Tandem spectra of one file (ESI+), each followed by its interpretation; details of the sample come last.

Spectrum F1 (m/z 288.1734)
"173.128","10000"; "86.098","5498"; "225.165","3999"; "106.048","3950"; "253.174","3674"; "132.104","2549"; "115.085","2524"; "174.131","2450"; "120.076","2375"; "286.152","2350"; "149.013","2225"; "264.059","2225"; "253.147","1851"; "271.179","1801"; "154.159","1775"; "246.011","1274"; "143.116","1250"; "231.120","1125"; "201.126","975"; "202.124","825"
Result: Fragments with one fitting formula: 154.159 C10H20N+, 115.085 C5H11N2O+, 106.048 C3H8NO3+. No formula scored well. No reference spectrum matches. It comes off at 2.2 min.

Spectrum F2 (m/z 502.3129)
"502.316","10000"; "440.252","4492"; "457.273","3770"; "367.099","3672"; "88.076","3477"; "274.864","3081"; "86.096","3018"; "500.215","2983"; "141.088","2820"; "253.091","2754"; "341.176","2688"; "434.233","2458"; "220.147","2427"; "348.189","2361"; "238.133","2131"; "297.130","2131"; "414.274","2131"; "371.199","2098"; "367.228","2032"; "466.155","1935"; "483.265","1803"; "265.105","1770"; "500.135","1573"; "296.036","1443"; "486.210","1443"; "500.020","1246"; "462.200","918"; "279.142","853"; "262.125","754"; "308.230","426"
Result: Fragments with one fitting formula: 88.076 C4H10NO+, 86.096 C5H12N+. Commonly read as 86.096 (leucine or isoleucine immonium), though other structures fit. No formula scored well. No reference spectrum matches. It comes off at 2.4 min.

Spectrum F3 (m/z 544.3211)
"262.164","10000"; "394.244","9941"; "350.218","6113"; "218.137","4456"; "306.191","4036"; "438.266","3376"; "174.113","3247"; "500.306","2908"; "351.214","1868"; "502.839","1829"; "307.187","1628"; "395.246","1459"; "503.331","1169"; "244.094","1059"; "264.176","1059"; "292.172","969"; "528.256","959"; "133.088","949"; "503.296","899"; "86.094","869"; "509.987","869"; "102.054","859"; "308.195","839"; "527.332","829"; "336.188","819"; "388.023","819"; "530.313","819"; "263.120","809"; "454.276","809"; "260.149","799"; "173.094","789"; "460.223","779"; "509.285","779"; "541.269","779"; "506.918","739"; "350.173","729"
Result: Fragments with one fitting formula: 102.054 C4H8NO2+. Formula candidates: C26H46N3O9+ (score 0.27, explains 86%); C30H46N3O4S+ (score 0.20, explains 86%). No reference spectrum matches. It comes off at 2.8 min.

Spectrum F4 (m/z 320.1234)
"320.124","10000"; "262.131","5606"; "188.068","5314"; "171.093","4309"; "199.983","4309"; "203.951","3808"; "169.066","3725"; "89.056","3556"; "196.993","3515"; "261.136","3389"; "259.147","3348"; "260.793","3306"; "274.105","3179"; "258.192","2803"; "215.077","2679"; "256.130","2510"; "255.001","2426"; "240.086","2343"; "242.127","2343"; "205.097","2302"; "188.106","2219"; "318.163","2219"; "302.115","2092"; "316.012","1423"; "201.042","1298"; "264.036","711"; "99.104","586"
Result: Losses from the precursor: H2O to 302.115. Formula candidates: C15H18N3O5+ (score 0.38, explains 50%). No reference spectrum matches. It comes off at 2.1 min.

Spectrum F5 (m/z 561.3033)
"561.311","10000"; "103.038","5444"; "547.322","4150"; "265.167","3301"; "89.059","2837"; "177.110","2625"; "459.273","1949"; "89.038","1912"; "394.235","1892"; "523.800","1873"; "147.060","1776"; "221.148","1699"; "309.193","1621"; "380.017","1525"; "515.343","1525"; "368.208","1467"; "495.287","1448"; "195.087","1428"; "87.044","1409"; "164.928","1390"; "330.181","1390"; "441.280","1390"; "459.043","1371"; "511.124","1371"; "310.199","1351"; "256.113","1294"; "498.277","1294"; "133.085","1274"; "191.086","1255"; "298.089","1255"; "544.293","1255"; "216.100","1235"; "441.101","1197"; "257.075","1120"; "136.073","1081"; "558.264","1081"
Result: Fragments with one fitting formula: 103.038 C4H7O3+, 89.059 C4H9O2+, 87.044 C4H7O2+. Commonly read as 89.059 (polyethylene glycol unit), though other structures fit. No formula scored well. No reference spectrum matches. It comes off at 2.9 min.

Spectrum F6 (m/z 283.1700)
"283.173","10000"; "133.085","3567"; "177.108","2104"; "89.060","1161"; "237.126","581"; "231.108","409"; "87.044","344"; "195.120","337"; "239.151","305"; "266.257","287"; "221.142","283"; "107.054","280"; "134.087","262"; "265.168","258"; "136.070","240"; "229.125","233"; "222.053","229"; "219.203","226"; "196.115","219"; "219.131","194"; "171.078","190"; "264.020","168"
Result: Losses from the precursor: C2H6O to 237.126. Fragments with one fitting formula: 89.060 C4H9O2+, 87.044 C4H7O2+. Commonly read as 89.060 (polyethylene glycol unit), though other structures fit. No formula scored well. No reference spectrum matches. It comes off at 2.2 min.

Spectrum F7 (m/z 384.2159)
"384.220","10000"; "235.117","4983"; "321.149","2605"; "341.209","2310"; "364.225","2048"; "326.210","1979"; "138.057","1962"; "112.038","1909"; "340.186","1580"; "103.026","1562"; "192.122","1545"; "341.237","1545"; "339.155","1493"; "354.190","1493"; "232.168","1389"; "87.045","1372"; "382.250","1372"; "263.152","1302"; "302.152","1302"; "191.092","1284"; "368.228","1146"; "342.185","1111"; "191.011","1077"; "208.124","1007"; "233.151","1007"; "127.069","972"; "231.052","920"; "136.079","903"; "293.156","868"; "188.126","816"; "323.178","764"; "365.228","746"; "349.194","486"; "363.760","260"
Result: Losses from the precursor: HNCO to 341.209, C2H7N to 339.155. Formula candidates: C23H30NO4+ (score 0.52, explains 77%). Under C23H30NO4+: fragments: 341.209 C22H29O3+, 340.186 C21H26NO3+, 339.155 C21H23O4+, 326.210 C21H28NO2+, 321.149 C21H21O3+, 302.152 C21H20NO+, 293.156 C20H21O2+, 233.151 C15H21O2+, 232.168 C15H22NO+, 192.122 C8H18NO4+, 188.126 C9H18NO3+, 138.057 C7H8NO2+, 112.038 C5H6NO2+, 87.045 C4H7O2+. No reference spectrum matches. It comes off at 2.6 min.

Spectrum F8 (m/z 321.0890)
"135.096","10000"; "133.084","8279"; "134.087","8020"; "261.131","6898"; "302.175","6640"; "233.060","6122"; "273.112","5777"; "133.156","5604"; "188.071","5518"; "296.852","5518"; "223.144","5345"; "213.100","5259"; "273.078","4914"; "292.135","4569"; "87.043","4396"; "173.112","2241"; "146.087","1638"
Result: Fragments with one fitting formula: 87.043 C4H7O2+. Formula candidates: C15H17N2O4S+ (score 0.27, explains 52%). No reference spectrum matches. It comes off at 3.0 min.

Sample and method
Source: Homo sapiens
Mass spectrometer: maXis
Preparation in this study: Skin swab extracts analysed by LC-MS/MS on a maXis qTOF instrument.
Material: skin swab extract
Study: skin swabs
MassIVE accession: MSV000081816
